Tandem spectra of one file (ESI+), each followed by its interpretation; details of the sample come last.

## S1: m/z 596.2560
[79.951 5]
[85.894 5]
[109.102 6] <C8H13+>
[121.101 8] <C9H13+>
[126.022 82] <C2H8NO3S+>
[145.101 6] <C11H13+>
[159.117 9] <C12H15+>
[199.149 13] <C15H19+>
[208.064 13] <C7H14NO4S+>
[209.133 28] <C16H17+>
[213.164 21] <C16H21+>
[225.164 8] <C17H21+>
[227.143 43] <C16H19O+>
[227.179 12] <C17H23+>
[241.196 9] <C18H25+>
[298.701 6]
[319.242 53] <C24H31+>
[337.253 92] <C24H33O+>
[338.256 32]
[425.516 7]
[462.268 100]
[463.271 43]
[463.310 5]
[463.761 7]
[480.276 8]
[487.808 6]
Composition C26H46NO10S2+; not identified further. Class: Steroids and steroid derivatives. RT = 5.5 min

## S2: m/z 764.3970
[70.065 100] <C4H8N+>
[71.069 5]
[86.097 33] <C5H12N+>
[116.071 19] <C5H10NO2+>
[233.129 85] <C13H17N2O2+>
[234.132 17]
[261.123 37] <C14H17N2O3+>
[261.975 4]
[324.150 5] <C22H18N3+>
[368.895 4]
[376.187 21] <C19H26N3O5+>
[376.864 4]
[454.099 4] <C20H16N5O8+>
[469.247 5]
C39H54N7O9+; most likely C39H53N7O9 as [M+H]+. No structure assigned. RT = 5.7 min

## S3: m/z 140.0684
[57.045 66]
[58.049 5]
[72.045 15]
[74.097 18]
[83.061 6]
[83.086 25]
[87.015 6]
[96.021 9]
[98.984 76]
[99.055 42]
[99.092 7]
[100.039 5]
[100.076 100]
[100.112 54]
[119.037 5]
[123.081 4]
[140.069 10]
Ion formula probably C5H11NNaO2+. Much of the strong signal is not assigned to this ion. RT = 5.7 min

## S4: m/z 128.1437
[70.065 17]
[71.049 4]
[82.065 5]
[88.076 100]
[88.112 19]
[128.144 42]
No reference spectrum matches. No confident formula. Fragments with one fitting formula: 88.112 C5H14N+, 70.065 C4H8N+. RT = 6.6 min

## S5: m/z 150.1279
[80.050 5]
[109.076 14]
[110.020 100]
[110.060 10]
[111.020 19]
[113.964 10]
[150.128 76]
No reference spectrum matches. No confident formula. RT = 6.7 min

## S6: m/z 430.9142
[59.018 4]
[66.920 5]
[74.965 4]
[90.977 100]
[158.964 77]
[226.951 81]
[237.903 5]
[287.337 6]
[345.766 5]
Probably not a sample metabolite as such: salt cluster ion, C6H6O12Na7+. RT = 6.9 min

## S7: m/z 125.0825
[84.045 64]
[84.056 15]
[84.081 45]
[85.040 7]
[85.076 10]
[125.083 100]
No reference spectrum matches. No confident formula. Fragments with one fitting formula: 84.081 C5H10N+, 84.056 C3H6N3+, 84.045 C4H6NO+. RT = 7.0 min

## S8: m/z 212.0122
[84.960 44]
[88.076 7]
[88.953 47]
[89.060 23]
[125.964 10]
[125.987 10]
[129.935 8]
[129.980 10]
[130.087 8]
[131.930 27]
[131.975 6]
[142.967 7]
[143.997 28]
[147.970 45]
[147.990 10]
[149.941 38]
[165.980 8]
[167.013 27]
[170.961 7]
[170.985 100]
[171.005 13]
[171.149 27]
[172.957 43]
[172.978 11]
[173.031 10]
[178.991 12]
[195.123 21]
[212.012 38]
Reads as inorganic or metal-containing ion. RT = 7.4 min

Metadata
Source: Staphylococcus aureus
MS platform: Q Exactive
Preparation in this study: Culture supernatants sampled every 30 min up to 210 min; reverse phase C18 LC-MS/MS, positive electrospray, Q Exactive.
This injection: medium: cation-adjusted Mueller-Hinton broth; material: culture supernatant; method: C18 reverse phase, positive mode, Q Exactive; time: 210 min
Data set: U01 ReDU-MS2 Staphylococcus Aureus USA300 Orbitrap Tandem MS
